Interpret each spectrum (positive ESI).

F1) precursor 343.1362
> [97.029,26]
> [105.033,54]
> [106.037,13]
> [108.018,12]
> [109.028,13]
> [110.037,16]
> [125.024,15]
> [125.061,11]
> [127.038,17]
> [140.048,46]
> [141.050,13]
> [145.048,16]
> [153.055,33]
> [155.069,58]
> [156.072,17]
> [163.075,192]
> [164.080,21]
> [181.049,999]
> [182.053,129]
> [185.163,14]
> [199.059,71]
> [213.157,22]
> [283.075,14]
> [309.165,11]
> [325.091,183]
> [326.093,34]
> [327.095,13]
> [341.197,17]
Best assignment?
Best ion formula, uncertain: C17H19N4O4+. A better scan would help confirm this. Estimated probability 0.57. Observed at 169 s.

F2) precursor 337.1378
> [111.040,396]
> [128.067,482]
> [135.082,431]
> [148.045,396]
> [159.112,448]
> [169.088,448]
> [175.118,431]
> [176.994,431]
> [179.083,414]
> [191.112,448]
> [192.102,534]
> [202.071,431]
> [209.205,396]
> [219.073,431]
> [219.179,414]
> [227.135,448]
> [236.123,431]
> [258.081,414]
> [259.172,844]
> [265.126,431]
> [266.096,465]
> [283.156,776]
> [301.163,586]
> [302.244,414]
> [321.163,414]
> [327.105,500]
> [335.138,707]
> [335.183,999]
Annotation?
Best ion formula, uncertain: C19H22NaO4+. This ion alone may not settle the call. Observed at 189 s.

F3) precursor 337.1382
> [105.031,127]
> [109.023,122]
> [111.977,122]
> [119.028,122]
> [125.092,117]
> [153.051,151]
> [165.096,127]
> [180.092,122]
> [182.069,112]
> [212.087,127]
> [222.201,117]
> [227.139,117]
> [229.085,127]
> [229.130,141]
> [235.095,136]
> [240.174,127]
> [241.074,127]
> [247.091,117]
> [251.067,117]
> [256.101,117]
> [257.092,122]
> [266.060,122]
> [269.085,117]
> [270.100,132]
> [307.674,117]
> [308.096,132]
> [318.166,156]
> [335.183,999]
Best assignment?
Best ion formula, uncertain: C19H22NaO4+. This ion alone may not settle the call. Observed at 199 s.

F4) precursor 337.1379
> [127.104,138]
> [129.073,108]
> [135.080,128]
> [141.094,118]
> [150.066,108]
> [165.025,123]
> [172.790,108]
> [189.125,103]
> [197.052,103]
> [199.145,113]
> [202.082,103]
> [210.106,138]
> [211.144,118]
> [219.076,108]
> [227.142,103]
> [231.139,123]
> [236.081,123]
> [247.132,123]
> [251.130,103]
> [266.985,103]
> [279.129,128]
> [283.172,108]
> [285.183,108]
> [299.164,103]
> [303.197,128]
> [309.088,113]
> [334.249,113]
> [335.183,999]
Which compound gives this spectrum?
Best ion formula, uncertain: C19H22NaO4+. This ion alone may not settle the call. Observed at 201 s.

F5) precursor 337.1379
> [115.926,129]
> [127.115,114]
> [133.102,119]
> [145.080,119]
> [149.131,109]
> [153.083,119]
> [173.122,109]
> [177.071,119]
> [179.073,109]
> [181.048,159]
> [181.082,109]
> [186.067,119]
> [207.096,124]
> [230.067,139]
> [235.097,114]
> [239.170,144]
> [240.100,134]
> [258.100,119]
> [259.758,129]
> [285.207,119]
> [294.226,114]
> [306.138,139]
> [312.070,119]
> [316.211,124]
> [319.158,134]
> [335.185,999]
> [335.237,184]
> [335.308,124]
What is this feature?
Best ion formula, uncertain: C19H22NaO4+. This ion alone may not settle the call. Observed at 201 s.

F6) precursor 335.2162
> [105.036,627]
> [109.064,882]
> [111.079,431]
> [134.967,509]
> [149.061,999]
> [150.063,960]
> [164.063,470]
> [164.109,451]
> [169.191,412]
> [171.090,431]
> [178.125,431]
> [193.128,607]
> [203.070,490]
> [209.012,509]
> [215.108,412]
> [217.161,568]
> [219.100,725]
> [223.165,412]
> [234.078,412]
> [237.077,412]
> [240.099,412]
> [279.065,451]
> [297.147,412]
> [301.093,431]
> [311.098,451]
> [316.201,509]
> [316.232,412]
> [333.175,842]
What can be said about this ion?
Best ion formula, uncertain: C18H32NaO4+. This ion alone may not settle the call. Observed at 227 s.

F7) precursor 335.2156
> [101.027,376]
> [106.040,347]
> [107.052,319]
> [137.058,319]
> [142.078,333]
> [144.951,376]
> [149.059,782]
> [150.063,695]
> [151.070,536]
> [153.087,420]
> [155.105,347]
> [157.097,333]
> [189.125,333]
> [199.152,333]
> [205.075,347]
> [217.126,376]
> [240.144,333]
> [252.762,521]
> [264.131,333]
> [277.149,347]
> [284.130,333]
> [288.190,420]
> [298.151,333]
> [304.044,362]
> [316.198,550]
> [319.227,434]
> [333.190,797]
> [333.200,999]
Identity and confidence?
Best ion formula, uncertain: C18H32NaO4+. This ion alone may not settle the call. Observed at 228 s.

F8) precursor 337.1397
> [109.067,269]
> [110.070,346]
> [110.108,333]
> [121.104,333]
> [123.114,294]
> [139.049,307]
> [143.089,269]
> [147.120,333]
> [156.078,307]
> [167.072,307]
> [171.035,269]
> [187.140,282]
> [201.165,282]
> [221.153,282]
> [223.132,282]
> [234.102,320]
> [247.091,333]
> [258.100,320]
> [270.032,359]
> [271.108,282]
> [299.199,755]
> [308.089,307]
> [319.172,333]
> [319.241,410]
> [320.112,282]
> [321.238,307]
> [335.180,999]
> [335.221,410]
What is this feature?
Best ion formula, uncertain: C19H22NaO4+. This ion alone may not settle the call. Observed at 252 s.

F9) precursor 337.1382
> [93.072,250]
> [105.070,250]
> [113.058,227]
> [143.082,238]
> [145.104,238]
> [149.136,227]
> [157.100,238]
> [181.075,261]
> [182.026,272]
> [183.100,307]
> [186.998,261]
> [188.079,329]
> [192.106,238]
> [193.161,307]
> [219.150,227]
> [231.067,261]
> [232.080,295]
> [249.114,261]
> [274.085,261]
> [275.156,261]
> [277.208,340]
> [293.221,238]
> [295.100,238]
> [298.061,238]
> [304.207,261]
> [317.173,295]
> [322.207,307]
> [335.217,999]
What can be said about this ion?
Best ion formula, uncertain: C19H22NaO4+. This ion alone may not settle the call. Observed at 257 s.

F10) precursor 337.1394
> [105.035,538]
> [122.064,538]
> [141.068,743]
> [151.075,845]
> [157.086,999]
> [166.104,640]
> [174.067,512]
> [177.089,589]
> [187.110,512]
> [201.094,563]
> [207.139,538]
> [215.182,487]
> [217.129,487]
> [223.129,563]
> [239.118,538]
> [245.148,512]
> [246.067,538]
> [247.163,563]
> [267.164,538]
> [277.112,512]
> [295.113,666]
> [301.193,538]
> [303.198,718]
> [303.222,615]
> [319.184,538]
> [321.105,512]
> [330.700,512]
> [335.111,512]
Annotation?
Best ion formula, uncertain: C19H22NaO4+. This ion alone may not settle the call. Observed at 263 s.

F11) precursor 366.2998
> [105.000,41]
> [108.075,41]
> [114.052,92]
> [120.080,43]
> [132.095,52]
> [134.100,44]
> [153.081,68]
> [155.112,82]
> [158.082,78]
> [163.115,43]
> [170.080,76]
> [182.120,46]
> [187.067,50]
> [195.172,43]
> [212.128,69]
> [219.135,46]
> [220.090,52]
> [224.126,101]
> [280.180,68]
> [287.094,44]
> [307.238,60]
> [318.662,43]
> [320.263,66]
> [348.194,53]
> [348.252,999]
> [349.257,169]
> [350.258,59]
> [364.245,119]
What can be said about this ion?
Best ion formula, uncertain: C22H40NO3+. Observed at 270 s.

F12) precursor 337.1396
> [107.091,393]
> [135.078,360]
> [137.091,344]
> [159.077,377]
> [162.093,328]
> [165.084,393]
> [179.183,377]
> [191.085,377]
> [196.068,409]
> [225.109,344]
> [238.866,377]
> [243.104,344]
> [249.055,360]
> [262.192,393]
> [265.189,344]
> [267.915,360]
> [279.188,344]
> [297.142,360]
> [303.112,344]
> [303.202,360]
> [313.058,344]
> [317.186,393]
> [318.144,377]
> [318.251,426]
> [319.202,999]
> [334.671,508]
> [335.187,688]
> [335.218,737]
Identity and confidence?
Best ion formula, uncertain: C19H22NaO4+. This ion alone may not settle the call. Observed at 270 s.

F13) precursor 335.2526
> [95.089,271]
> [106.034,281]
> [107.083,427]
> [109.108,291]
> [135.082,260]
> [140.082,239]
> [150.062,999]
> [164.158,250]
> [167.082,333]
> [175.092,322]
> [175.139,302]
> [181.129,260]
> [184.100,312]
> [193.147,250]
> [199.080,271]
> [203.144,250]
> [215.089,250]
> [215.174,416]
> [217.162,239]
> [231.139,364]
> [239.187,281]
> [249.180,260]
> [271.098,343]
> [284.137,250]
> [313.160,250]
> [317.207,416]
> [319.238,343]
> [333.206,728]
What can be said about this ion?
Best ion formula, uncertain: C19H36NaO3+. This ion alone may not settle the call. Observed at 289 s.

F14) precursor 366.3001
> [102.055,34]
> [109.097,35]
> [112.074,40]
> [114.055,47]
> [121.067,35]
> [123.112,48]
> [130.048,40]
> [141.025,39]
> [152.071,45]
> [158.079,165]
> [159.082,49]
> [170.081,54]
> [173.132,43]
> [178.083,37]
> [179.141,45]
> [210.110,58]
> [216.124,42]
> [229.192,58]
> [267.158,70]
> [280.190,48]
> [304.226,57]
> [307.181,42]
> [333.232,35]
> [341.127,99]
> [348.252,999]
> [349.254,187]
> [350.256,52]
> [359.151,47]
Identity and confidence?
Best ion formula, uncertain: C22H40NO3+. Observed at 332 s.

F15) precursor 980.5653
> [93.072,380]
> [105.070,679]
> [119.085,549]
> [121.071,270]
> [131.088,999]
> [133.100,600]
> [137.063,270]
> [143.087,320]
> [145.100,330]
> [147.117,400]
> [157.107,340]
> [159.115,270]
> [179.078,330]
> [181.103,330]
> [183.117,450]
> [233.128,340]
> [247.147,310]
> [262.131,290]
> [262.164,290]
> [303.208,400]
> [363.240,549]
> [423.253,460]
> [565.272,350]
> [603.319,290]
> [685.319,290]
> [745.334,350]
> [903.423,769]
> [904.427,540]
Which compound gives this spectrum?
Best ion formula, uncertain: C51H82NO17+. A better scan would help confirm this. Estimated probability 0.73. Observed at 351 s.
Possible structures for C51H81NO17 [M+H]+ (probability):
24% CCCCOC(=O)C1C(O)CC2(O)CC(O)CC(O)C(O)CCC(O)CC(O)CC(=O)OC(C)C(C)C(O)C(C)C=CC=CC=CC=CC=CC=CC=CC(OC3OC(C)C(O)C(N)C3O)CC1O2
6% CCCCOC(=O)C1C(O)CC2OC1CC(OC1OC(C)C(O)C(N)C1O)C=CC=CC=CC=CC=CC=CC=CC(C)C(O)C(C)C(C)OC(=O)CC(O)CC(O)CCC(O)C(O)CC(O)C2O
70% something else

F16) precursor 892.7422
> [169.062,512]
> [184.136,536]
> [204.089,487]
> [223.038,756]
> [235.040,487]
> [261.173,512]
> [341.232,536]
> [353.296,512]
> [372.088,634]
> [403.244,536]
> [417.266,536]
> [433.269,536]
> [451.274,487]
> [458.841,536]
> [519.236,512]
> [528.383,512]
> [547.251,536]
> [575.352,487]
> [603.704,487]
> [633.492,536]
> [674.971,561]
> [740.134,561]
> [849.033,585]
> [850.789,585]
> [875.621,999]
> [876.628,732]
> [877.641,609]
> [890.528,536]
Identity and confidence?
Best ion formula, uncertain: C57H98NO6+. A better scan would help confirm this. Observed at 431 s.

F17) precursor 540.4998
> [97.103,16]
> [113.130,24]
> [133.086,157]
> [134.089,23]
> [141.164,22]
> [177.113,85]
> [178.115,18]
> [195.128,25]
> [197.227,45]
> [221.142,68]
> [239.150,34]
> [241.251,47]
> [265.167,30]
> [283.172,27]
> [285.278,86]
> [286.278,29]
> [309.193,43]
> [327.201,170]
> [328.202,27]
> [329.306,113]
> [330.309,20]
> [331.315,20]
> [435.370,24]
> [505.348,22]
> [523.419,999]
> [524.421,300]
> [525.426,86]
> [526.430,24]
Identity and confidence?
Best ion formula, uncertain: C33H66NO4+. Much of the strong signal is not assigned to this ion. Observed at 440 s.

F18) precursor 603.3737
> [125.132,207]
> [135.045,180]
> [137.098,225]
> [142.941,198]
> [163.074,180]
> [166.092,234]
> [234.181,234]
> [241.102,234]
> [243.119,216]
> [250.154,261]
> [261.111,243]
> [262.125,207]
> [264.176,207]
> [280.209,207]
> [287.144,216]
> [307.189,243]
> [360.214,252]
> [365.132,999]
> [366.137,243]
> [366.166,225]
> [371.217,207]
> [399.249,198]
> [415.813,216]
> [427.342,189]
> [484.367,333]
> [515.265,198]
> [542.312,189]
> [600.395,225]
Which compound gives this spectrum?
Neutral losses: C6H8O6 to 427.342. Best ion formula, uncertain: C28H59O11S+. This ion alone may not settle the call. Observed at 451 s.

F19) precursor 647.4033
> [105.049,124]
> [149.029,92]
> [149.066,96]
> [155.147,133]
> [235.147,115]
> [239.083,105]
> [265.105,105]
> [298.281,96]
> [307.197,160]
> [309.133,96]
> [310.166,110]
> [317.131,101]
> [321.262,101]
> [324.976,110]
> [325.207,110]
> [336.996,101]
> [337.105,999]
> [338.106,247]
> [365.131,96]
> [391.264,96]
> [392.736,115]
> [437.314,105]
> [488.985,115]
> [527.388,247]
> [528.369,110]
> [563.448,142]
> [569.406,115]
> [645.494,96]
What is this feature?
Best ion formula, uncertain: C30H63O12S+. This ion alone may not settle the call. Observed at 452 s.

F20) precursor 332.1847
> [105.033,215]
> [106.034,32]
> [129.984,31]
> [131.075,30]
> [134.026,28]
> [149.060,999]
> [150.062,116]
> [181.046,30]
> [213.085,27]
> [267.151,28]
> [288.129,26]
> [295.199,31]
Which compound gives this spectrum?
Best ion formula, uncertain: C19H26NO4+. A better scan would help confirm this. Estimated probability 0.70. Observed at 580 s.

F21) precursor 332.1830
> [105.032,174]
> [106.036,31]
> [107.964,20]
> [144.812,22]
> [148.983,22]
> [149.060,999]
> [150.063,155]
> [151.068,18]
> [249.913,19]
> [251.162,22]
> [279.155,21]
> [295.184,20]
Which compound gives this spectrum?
Best ion formula, uncertain: C19H26NO4+. A better scan would help confirm this. Estimated probability 0.70. Observed at 587 s.

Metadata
Organism: Homo sapiens
Instrument: maXis
Sample: material: skin swab
Project: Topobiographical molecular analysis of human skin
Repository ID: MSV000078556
